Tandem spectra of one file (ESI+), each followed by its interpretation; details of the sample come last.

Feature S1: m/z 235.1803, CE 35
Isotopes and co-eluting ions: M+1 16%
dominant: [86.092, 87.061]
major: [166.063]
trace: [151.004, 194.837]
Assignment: Best ion formula, uncertain: C14H23N2O+. Much of the strong signal is not assigned to this ion. RT = 2.5 min

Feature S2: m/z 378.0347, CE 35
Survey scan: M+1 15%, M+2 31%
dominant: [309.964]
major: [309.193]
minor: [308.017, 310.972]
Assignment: Likely inorganic or metal-containing ion. This scan alone may not settle the call. Estimated probability 0.78. RT = 2.6 min

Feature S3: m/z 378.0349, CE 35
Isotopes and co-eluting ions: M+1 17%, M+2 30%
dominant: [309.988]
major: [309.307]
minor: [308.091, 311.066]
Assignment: Likely inorganic or metal-containing ion. This scan alone may not settle the call. Estimated probability 0.78. RT = 2.2 min

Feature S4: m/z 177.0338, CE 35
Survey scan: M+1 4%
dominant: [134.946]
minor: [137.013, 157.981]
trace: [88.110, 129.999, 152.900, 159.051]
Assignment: Likely inorganic or metal-containing ion. This scan alone may not settle the call. Estimated probability 0.78. RT = 2.6 min

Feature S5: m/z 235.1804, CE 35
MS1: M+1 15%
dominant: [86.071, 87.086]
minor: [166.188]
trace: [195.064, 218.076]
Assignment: Best ion formula, uncertain: C14H23N2O+. Estimated probability 0.63. RT = 2.3 min

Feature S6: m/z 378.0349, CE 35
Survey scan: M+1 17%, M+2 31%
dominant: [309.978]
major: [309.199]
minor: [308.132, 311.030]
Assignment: Likely inorganic or metal-containing ion. This scan alone may not settle the call. Estimated probability 0.78. RT = 2.5 min

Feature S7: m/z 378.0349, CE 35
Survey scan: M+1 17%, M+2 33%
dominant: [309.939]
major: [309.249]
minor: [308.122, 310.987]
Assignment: Likely inorganic or metal-containing ion. This scan alone may not settle the call. Estimated probability 0.78. RT = 2.3 min

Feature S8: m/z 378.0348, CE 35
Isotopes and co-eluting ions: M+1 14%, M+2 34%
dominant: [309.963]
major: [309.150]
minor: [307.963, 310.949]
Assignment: Likely inorganic or metal-containing ion. Estimated probability 0.65. RT = 2.2 min

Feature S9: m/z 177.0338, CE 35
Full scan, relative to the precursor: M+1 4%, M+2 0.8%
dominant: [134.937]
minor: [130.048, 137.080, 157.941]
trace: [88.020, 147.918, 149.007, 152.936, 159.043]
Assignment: Likely inorganic or metal-containing ion. This scan alone may not settle the call. Estimated probability 0.78. RT = 2.4 min

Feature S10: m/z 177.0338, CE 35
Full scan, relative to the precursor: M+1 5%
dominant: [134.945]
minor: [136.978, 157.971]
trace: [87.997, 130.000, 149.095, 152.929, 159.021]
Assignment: Likely inorganic or metal-containing ion. This scan alone may not settle the call. Estimated probability 0.78. RT = 2.6 min

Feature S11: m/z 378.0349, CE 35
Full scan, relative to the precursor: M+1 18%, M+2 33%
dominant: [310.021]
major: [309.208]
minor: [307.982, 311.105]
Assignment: Likely inorganic or metal-containing ion. This scan alone may not settle the call. Estimated probability 0.78. RT = 2.3 min

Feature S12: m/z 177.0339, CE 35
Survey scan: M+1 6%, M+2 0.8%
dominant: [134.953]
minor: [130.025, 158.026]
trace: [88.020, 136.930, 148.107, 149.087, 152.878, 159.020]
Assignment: Likely inorganic or metal-containing ion. This scan alone may not settle the call. Estimated probability 0.78. RT = 2.4 min

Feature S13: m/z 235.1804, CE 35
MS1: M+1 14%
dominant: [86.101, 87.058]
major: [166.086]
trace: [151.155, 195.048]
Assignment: Best ion formula, uncertain: C14H23N2O+. Much of the strong signal is not assigned to this ion. RT = 2.1 min

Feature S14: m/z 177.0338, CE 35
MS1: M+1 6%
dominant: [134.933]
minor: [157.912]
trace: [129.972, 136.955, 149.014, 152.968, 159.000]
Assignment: Likely inorganic or metal-containing ion. This scan alone may not settle the call. Estimated probability 0.78. RT = 2.5 min

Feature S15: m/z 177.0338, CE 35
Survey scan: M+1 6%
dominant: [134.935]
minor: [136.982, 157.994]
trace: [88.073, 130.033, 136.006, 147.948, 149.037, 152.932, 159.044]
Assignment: Likely inorganic or metal-containing ion. Estimated probability 0.80. RT = 2.5 min

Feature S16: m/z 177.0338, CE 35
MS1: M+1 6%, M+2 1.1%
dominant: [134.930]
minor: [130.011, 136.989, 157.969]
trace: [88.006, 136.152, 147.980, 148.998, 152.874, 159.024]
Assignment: Likely inorganic or metal-containing ion. This scan alone may not settle the call. Estimated probability 0.78. RT = 2.3 min

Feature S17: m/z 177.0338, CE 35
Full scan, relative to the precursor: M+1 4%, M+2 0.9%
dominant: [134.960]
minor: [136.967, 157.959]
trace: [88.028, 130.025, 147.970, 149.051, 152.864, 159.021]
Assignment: Likely inorganic or metal-containing ion. This scan alone may not settle the call. Estimated probability 0.78. RT = 2.2 min

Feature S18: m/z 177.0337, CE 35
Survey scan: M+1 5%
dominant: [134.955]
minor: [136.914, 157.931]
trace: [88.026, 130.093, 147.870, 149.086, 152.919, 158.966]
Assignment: Likely inorganic or metal-containing ion. This scan alone may not settle the call. Estimated probability 0.78. RT = 2.6 min

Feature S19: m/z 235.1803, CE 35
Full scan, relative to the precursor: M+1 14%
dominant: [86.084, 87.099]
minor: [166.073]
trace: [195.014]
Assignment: Best ion formula, uncertain: C14H23N2O+. Estimated probability 0.63. RT = 2.6 min

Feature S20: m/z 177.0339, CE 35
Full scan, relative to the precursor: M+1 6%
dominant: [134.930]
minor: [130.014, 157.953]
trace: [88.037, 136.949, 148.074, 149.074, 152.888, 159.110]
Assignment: Likely inorganic or metal-containing ion. Estimated probability 0.80. RT = 2.2 min

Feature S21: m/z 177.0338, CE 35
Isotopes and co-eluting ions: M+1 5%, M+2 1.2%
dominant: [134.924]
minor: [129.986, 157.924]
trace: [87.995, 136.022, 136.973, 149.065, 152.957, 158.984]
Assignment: Likely inorganic or metal-containing ion. This scan alone may not settle the call. Estimated probability 0.78. RT = 2.2 min

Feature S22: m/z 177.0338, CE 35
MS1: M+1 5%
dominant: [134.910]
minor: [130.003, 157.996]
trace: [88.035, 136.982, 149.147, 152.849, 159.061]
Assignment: Likely inorganic or metal-containing ion. This scan alone may not settle the call. Estimated probability 0.78. RT = 2.1 min

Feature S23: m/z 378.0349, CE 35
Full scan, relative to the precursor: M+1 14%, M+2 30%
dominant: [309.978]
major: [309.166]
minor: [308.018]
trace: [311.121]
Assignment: Likely inorganic or metal-containing ion. Estimated probability 0.80. RT = 2.3 min

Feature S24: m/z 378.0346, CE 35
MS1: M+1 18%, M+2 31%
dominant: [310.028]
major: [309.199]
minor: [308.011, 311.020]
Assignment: Likely inorganic or metal-containing ion. This scan alone may not settle the call. Estimated probability 0.78. RT = 2.4 min

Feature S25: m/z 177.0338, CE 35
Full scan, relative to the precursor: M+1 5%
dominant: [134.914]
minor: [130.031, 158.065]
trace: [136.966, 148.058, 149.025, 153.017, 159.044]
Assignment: Likely inorganic or metal-containing ion. This scan alone may not settle the call. Estimated probability 0.78. RT = 2.1 min

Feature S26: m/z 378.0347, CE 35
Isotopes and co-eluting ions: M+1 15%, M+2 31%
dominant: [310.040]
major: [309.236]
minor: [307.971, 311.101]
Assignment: Likely inorganic or metal-containing ion. This scan alone may not settle the call. Estimated probability 0.78. RT = 2.6 min

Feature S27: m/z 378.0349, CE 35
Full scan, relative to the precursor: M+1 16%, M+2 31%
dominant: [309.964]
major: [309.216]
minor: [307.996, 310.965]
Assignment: Likely inorganic or metal-containing ion. This scan alone may not settle the call. Estimated probability 0.78. RT = 2.1 min

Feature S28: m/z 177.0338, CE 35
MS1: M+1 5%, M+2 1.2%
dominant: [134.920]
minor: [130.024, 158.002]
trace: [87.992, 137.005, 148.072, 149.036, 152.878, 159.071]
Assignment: Likely inorganic or metal-containing ion. This scan alone may not settle the call. Estimated probability 0.78. RT = 2.3 min

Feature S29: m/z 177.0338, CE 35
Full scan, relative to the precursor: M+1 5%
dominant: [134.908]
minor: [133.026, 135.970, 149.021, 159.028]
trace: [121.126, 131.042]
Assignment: Likely inorganic or metal-containing ion. This scan alone may not settle the call. Estimated probability 0.78. RT = 2.5 min

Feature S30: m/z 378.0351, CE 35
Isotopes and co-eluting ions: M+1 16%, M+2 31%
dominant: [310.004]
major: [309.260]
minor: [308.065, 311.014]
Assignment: Likely inorganic or metal-containing ion. This scan alone may not settle the call. Estimated probability 0.78. RT = 2.4 min

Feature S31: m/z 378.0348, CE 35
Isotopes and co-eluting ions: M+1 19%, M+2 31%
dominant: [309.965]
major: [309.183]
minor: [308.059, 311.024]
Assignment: Likely inorganic or metal-containing ion. This scan alone may not settle the call. Estimated probability 0.78. RT = 2.4 min

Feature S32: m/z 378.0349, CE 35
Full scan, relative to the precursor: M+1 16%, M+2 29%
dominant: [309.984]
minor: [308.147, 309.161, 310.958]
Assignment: Likely inorganic or metal-containing ion. This scan alone may not settle the call. Estimated probability 0.78. RT = 2.1 min

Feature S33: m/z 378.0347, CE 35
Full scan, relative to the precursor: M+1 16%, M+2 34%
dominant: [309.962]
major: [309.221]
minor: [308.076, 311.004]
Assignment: Likely inorganic or metal-containing ion. This scan alone may not settle the call. Estimated probability 0.78. RT = 2.5 min

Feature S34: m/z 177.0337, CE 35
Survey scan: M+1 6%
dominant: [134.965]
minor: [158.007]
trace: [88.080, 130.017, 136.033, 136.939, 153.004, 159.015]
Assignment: Likely inorganic or metal-containing ion. This scan alone may not settle the call. Estimated probability 0.78. RT = 2.4 min

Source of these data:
Listed for the study as a whole: Jatropha curcas, blank sample
Instrument: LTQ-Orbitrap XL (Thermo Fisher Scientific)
Sample: isolate: KDRI2022_SE15_JC0003; tissue: fruit; dev stage: stage 3; organism: Jatropha curcas
Title: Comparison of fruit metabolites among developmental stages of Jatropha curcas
